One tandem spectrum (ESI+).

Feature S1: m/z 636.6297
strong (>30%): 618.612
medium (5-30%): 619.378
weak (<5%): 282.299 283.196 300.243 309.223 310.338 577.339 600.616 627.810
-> Reads as inorganic or metal-containing ion. A better scan would help confirm this. (p = 0.78). Eluted at 24.9 min.

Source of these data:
Organism or sample type: Homo sapiens
Acquired on: LTQ Velos ETD
Run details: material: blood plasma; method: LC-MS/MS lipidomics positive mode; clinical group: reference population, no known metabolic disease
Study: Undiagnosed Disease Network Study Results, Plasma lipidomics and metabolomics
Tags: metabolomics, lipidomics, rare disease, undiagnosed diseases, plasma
